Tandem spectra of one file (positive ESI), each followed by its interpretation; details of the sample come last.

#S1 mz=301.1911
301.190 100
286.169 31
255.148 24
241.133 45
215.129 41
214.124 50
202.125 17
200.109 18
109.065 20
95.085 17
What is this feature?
Precursor loses C2H6O to 255.148. Ion formula probably C18H25N2O2+. Confidence 0.56. Retention 135 s.

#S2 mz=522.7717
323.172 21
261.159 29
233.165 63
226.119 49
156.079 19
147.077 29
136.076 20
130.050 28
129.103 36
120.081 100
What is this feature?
Small ions: 130.050 C5H8NO3+, 129.103 C6H13N2O+, 120.081 C8H10N+. Possible markers: 120.081 (phenylalanine immonium). Formula: undetermined. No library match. Retention 116 s.

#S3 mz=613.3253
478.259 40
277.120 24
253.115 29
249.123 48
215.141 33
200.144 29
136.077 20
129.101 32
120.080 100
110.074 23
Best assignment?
Small ions: 120.080 C8H10N+. Possible markers: 120.080 (phenylalanine immonium). Formula: undetermined. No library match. Retention 124 s.

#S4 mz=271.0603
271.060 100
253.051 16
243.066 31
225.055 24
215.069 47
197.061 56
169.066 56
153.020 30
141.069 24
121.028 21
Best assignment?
Precursor loses CO to 243.066, CH2O2 to 225.055, C2H2O3 to 197.061. Fragment formulas: 243.066 C14H11O4+, 215.069 C13H11O3+, 197.061 C13H9O2+, 169.066 C12H9O+. The ion is C15H11O5+. Retention 130 s.

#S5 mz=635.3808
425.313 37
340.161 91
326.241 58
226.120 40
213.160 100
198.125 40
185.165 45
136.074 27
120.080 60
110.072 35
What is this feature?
Small ions: 120.080 C8H10N+. Possible markers: 120.080 (phenylalanine immonium). Formula: undetermined. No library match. Retention 129 s.

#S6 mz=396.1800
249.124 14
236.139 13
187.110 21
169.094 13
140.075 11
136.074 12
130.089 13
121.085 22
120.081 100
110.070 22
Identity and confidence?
Small ions: 120.081 C8H10N+. Possible markers: 120.081 (phenylalanine immonium). Formula: undetermined. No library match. Retention 96 s.

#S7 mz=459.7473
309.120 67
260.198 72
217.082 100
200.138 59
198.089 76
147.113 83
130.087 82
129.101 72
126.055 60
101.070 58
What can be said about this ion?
Small ions: 101.070 C4H9N2O+. Formula: undetermined. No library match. Retention 99 s.

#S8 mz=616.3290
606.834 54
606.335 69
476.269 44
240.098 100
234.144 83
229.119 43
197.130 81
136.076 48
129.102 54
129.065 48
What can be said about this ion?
Ion formula probably C26H46N7O10+. This spectrum alone may not be enough to confirm it. Confidence 0.59. Retention 114 s.

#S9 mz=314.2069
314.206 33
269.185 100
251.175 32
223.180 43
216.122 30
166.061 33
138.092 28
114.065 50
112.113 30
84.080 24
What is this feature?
Precursor loses CH3NO to 269.185. Small ions: 112.113 C7H14N+. Formula: undetermined. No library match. Retention 95 s.

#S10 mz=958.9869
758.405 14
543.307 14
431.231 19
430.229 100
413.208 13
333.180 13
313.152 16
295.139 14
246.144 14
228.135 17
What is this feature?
Formula: undetermined. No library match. Retention 124 s.

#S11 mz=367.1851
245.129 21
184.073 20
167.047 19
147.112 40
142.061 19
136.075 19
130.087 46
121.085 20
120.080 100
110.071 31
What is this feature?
Small ions: 147.112 C6H15N2O2+, 120.080 C8H10N+. Possible markers: 120.080 (phenylalanine immonium). Formula: undetermined. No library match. Retention 103 s.

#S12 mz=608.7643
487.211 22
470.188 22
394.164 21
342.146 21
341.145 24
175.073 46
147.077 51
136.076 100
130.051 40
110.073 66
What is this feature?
Small ions: 136.076 C8H10NO+. Possible markers: 136.076 (tyrosine immonium). Formula: undetermined. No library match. Retention 106 s.

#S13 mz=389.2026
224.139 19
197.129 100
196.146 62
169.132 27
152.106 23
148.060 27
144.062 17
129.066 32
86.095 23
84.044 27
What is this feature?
Small ions: 86.095 C5H12N+, 84.044 C4H6NO+. Possible markers: 86.095 (leucine or isoleucine immonium), 84.044 (glutamate or glutamine fragment). Formula: undetermined. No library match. Retention 41 s.

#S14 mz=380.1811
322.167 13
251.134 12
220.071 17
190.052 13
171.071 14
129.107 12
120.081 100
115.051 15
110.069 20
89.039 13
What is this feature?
Small ions: 120.081 C8H10N+, 89.039 C7H5+. Possible markers: 120.081 (phenylalanine immonium). Formula: undetermined. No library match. Retention 89 s.

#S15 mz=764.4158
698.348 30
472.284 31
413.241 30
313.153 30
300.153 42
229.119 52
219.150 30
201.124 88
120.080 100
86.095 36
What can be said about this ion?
Small ions: 120.080 C8H10N+, 86.095 C5H12N+. Possible markers: 120.080 (phenylalanine immonium). Formula: undetermined. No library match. Retention 139 s.

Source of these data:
Organism or sample type: Mus musculus
Mass spectrometer: impact
Sample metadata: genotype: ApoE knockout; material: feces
Title: ApoE-Knockout Mice Hypoxia Antibiotics
